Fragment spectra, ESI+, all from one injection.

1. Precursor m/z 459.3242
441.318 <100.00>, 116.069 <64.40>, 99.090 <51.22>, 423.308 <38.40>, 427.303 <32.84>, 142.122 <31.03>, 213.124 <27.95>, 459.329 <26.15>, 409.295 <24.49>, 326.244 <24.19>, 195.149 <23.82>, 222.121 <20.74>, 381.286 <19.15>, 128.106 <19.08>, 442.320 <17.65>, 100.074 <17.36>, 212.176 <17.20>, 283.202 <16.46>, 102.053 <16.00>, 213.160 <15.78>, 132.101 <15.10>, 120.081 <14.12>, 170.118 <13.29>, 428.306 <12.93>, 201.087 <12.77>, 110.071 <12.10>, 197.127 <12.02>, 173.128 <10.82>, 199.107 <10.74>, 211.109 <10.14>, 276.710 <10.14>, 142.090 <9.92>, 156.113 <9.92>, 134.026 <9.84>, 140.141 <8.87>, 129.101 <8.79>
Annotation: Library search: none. Formula: undetermined. By mass alone: 140.141 C9H18N+, 116.069 C5H10NO2+, 102.053 C4H8NO2+, 99.090 C5H11N2+. It comes off at 5.1 min.

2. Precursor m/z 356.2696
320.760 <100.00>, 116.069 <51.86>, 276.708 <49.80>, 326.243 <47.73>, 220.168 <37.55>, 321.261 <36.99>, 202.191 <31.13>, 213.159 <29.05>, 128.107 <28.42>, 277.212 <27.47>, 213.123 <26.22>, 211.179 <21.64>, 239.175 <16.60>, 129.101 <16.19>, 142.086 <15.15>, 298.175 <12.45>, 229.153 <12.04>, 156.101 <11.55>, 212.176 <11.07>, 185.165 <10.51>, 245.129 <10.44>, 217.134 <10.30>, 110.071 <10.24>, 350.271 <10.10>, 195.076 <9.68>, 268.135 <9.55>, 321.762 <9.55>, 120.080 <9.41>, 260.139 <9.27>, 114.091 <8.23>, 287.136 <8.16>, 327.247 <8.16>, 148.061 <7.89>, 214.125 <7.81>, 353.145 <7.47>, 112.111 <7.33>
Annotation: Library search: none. Formula: undetermined. By mass alone: 116.069 C5H10NO2+, 112.111 C7H14N+. It comes off at 5.1 min.

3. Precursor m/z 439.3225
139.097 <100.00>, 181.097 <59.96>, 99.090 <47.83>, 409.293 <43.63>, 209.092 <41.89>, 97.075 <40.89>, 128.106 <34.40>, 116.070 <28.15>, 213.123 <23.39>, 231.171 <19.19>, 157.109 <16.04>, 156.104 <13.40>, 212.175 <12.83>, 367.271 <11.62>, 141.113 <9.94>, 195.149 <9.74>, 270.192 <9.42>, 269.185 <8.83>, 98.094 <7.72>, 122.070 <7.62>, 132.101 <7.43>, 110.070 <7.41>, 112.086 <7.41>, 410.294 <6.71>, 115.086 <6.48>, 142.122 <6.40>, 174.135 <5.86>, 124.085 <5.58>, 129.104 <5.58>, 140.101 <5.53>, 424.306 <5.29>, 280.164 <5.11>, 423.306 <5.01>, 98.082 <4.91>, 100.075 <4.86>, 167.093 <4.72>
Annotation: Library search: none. Formula: undetermined. By mass alone: 116.070 C5H10NO2+, 115.086 C5H11N2O+, 99.090 C5H11N2+, 98.094 C6H12N+. It comes off at 5.1 min.

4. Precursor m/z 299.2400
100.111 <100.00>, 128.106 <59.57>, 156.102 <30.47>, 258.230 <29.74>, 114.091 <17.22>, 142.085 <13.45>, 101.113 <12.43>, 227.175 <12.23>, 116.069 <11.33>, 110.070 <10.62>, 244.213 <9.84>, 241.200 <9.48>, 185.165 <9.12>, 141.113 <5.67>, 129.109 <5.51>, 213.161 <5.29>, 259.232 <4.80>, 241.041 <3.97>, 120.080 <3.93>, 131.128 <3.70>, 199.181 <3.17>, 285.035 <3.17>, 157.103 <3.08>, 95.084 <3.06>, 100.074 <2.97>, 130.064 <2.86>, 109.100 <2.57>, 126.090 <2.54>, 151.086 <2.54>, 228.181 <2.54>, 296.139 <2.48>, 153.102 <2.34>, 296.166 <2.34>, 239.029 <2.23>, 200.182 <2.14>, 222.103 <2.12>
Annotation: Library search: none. Formula: undetermined. By mass alone: 116.069 C5H10NO2+, 100.111 C6H14N+. It comes off at 5.1 min.

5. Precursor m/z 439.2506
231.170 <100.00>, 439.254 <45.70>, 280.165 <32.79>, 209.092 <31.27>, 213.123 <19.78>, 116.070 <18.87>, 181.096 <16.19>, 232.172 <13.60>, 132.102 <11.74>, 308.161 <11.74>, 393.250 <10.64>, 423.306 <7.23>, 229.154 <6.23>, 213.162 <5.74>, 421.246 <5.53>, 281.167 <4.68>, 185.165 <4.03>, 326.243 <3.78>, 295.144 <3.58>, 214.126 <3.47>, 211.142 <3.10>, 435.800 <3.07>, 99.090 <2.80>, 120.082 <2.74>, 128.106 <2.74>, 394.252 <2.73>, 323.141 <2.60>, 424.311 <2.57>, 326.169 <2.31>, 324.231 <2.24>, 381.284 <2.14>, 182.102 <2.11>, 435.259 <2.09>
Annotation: Tentative composition C21H35N4O6+. This scan alone may not settle the call. It comes off at 5.2 min.
Peak assignments: 116.070 C5H10NO2+ | 132.102 C6H14NO2+ | 181.096 C9H13N2O2+ | 185.165 C10H21N2O+ | 209.092 C10H13N2O3+ | 213.123 C10H17N2O3+ | 213.162 C16H21+ | 229.154 C11H21N2O3+ | 393.250 C20H33N4O4+ (loss of CH2O2) | 421.246 C21H33N4O5+ (loss of H2O) | 439.254 precursor

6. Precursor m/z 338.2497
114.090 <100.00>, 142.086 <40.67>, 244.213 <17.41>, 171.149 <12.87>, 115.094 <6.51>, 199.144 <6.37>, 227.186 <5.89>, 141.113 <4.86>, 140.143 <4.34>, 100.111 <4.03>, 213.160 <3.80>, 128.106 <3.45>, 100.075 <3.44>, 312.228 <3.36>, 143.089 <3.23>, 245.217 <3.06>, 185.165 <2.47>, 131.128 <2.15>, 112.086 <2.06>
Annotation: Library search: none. Tentative formulas, best first: C16H36NO6+ (score 0.10, explains 58%). It comes off at 5.2 min.

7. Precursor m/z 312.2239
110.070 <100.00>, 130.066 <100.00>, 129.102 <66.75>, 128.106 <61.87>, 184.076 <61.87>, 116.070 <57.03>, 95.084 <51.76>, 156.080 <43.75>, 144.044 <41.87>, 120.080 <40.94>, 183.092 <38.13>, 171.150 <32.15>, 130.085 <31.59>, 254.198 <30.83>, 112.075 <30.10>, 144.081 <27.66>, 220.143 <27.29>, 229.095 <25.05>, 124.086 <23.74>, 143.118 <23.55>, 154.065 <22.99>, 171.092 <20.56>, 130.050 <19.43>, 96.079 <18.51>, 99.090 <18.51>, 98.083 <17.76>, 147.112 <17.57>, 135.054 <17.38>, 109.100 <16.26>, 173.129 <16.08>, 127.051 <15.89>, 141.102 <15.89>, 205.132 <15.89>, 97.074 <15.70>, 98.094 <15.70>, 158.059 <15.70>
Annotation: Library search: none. Formula: undetermined. By mass alone: 171.150 C9H19N2O+, 116.070 C5H10NO2+, 99.090 C5H11N2+, 98.094 C6H12N+. It comes off at 5.2 min.

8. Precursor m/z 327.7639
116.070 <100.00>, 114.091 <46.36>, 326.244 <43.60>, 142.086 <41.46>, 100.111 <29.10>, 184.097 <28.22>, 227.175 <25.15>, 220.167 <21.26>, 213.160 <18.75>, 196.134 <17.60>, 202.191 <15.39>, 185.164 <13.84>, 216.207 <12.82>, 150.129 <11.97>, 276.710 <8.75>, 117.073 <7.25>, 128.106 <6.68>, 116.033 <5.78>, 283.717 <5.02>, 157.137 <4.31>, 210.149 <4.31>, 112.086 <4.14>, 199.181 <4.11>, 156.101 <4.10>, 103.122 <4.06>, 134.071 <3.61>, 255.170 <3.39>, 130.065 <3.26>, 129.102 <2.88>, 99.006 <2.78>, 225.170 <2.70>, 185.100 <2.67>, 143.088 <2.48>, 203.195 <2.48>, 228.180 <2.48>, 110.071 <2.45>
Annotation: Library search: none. Formula: undetermined. By mass alone: 116.070 C5H10NO2+, 100.111 C6H14N+. It comes off at 5.2 min.

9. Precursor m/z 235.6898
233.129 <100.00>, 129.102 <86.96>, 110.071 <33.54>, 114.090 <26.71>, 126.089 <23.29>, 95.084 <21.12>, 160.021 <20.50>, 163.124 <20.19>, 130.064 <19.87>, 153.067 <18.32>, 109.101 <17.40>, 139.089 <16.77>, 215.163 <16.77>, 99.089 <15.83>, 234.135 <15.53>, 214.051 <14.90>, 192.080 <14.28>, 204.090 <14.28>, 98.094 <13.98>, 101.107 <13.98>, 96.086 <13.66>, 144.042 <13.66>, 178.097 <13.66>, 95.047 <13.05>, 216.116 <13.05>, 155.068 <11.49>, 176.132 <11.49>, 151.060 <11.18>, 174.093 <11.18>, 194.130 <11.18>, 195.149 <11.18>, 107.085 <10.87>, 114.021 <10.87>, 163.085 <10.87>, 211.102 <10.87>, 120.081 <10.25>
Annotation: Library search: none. Formula: undetermined. It comes off at 5.3 min.

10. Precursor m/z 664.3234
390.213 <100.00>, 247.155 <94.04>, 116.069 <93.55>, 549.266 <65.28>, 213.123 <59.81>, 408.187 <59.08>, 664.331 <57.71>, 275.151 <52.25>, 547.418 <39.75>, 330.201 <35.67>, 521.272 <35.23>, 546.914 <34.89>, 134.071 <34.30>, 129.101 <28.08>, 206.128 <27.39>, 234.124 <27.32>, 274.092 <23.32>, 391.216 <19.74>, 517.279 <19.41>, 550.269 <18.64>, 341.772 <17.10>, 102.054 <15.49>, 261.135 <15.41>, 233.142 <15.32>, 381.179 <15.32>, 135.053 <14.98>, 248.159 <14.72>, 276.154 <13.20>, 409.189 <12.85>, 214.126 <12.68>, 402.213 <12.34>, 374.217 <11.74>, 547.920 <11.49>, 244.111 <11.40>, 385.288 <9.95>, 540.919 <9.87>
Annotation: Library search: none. Formula: undetermined. By mass alone: 116.069 C5H10NO2+, 102.054 C4H8NO2+. It comes off at 5.3 min.

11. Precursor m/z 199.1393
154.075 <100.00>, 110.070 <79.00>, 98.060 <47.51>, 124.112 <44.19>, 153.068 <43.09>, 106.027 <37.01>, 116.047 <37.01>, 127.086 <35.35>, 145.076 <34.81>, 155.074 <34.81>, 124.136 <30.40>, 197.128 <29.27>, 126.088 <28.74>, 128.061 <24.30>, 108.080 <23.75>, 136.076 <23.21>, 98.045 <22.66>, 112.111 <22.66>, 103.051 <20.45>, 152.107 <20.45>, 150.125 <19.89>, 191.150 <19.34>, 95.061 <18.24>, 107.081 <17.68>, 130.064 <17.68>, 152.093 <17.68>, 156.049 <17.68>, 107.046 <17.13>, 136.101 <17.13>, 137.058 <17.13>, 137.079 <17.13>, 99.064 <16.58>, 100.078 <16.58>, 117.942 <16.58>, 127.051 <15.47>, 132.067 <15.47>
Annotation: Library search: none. Formula: undetermined. By mass alone: 124.112 C8H14N+. It comes off at 5.3 min.

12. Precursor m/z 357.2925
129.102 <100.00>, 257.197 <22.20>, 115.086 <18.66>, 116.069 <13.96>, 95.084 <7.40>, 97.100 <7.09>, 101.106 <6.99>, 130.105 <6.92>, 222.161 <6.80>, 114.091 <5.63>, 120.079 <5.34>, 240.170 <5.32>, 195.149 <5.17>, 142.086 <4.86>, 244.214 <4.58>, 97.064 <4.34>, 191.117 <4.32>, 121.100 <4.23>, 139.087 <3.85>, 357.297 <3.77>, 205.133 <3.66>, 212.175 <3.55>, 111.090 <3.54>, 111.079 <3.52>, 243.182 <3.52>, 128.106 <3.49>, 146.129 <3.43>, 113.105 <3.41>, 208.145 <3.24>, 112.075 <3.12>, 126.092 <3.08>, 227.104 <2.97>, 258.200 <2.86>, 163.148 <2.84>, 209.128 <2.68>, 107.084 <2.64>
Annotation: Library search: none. Formula: undetermined. By mass alone: 116.069 C5H10NO2+, 115.086 C5H11N2O+, 101.106 C5H13N2+, 97.100 C7H13+. It comes off at 5.3 min.

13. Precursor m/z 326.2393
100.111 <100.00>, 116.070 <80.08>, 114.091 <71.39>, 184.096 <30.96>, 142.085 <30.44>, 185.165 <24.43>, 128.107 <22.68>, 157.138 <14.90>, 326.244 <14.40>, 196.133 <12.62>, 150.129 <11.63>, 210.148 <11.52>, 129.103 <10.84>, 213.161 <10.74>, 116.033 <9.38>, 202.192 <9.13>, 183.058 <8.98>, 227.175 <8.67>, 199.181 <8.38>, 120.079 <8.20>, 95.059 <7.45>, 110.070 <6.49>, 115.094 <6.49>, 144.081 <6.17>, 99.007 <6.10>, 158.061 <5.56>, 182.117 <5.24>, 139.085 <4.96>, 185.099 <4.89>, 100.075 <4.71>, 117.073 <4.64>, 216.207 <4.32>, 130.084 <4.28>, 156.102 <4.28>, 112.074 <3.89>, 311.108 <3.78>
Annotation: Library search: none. Tentative formulas, best first: C17H32N3O3+ (score 0.09, explains 92%). By mass alone: 150.129 C10H16N+, 116.070 C5H10NO2+, 116.033 C4H6NO3+, 100.111 C6H14N+. It comes off at 5.3 min.

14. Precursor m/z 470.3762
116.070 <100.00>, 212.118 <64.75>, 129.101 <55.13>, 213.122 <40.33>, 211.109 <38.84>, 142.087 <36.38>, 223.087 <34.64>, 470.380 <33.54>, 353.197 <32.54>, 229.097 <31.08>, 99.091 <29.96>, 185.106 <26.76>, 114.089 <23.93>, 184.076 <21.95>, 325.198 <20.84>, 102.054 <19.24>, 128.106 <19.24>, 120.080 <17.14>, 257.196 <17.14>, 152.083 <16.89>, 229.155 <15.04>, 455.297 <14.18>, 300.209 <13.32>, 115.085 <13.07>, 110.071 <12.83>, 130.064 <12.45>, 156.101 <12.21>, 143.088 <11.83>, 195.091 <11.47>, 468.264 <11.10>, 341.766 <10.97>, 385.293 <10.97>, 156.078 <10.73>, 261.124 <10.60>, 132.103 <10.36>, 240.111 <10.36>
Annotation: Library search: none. Formula: undetermined. By mass alone: 132.103 C6H14NO2+, 116.070 C5H10NO2+, 115.085 C5H11N2O+, 102.054 C4H8NO2+, 99.091 C5H11N2+. It comes off at 5.3 min.

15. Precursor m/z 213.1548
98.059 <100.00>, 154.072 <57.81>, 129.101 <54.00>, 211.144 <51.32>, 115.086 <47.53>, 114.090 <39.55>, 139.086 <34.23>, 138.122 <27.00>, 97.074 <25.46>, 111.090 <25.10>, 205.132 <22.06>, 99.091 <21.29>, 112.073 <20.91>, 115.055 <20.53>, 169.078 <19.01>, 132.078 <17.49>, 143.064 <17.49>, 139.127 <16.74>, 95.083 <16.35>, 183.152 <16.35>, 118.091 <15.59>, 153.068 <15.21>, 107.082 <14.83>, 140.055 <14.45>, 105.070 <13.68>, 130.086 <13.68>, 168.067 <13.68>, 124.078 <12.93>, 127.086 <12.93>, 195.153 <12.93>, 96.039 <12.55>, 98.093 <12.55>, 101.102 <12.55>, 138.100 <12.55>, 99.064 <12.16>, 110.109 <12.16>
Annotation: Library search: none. Formula: undetermined. Neutral losses: C2H5NO2 to 138.122. It comes off at 5.3 min.

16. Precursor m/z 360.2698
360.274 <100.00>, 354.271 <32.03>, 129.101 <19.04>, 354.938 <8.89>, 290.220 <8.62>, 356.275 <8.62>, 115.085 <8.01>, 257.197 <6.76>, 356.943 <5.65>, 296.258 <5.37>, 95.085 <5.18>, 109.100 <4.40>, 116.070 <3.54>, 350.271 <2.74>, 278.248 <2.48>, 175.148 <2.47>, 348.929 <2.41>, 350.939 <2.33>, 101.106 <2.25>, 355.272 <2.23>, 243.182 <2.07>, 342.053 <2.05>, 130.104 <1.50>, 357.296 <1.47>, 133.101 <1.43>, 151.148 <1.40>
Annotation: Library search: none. Formula: undetermined. By mass alone: 116.070 C5H10NO2+, 115.085 C5H11N2O+, 101.106 C5H13N2+. It comes off at 5.4 min.

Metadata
Organism or sample type: Photorhabdus or Xenorhabdus
Mass spectrometer: impact
Preparation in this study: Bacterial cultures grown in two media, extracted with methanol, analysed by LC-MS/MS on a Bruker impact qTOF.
Material: bacterial culture extract
Extract: methanol
Method: Bruker impact qTOF LC-MS/MS
Dataset: PhotoXeno Thai screen
